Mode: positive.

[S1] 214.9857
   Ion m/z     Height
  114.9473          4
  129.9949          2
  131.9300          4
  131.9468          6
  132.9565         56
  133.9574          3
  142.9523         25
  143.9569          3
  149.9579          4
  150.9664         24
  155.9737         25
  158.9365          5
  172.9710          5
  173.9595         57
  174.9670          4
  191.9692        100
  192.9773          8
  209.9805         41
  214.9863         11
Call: Likely inorganic or metal-containing ion. Retention time: 14.8 min.

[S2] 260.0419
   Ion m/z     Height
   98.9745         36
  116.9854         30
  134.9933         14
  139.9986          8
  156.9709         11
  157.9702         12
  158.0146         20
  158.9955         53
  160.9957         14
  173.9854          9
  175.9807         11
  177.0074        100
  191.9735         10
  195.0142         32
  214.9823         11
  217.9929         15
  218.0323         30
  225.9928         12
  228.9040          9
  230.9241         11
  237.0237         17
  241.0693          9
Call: Reads as calcium adduct ion (CaC8H14NO6+). This scan alone may not settle the call. Retention time: 14.5 min.

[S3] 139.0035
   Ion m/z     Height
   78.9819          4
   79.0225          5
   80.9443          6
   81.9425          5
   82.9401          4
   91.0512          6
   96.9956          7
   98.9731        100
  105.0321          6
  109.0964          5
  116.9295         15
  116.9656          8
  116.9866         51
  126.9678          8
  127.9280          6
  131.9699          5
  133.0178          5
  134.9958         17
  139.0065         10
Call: Likely inorganic or metal-containing ion. Retention time: 15.0 min.

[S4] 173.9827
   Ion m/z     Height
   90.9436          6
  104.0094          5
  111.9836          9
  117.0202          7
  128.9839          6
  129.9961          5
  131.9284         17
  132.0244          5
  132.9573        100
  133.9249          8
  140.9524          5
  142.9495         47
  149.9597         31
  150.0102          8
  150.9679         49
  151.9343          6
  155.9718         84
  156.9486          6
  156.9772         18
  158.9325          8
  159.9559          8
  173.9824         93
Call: Likely inorganic or metal-containing ion. Retention time: 14.8 min.

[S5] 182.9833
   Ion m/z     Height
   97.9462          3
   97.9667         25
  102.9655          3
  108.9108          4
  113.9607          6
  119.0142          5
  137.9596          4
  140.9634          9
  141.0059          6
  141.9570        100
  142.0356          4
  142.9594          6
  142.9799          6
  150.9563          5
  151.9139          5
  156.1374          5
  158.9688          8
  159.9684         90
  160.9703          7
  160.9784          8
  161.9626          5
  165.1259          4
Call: Likely inorganic or metal-containing ion. Retention time: 14.7 min.

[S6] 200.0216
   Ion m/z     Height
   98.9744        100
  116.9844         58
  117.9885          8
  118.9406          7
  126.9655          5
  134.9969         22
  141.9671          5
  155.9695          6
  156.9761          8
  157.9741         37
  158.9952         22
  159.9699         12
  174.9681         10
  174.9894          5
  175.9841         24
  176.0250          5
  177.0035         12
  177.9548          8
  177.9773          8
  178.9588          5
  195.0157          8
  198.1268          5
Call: Likely inorganic or metal-containing ion. Retention time: 14.9 min.

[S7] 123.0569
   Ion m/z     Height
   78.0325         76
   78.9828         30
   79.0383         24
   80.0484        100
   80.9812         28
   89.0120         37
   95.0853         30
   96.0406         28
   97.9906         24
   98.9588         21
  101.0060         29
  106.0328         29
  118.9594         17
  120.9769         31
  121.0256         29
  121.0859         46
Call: No confident formula. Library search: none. Retention time: 15.0 min.

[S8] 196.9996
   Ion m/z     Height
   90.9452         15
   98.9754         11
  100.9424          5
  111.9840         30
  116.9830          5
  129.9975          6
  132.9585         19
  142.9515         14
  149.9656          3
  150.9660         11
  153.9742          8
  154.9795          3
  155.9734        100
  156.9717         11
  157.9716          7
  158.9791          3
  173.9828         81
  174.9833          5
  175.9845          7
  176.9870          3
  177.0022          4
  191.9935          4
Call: Likely inorganic or metal-containing ion. Retention time: 14.9 min.

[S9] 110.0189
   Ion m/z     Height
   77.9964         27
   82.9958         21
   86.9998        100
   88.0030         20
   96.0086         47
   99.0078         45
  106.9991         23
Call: Reads as magnesium adduct ion (MgC2H7O2Na+). Retention time: 14.6 min.

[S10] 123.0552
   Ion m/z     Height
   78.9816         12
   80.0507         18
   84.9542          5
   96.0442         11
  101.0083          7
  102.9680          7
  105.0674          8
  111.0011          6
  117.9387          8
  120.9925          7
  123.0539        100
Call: Composition C6H7N2O+; not identified further. Retention time: 15.0 min.

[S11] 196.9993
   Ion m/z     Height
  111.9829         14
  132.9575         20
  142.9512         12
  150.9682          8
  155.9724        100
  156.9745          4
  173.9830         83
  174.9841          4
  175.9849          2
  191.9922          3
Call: Likely inorganic or metal-containing ion. Retention time: 14.4 min.

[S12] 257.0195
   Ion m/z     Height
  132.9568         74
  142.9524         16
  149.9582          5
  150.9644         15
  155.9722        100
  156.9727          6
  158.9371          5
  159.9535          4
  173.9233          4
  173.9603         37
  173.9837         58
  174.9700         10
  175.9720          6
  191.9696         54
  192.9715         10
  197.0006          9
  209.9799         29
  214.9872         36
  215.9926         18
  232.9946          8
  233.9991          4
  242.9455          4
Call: Likely inorganic or metal-containing ion. Retention time: 14.5 min.

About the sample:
Acquired on: maXis
Study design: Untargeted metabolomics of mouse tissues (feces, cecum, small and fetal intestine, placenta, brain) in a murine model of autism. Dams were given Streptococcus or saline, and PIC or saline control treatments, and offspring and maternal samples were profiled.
Run type: blank
Dataset: CalTech murine model autism study
Tags: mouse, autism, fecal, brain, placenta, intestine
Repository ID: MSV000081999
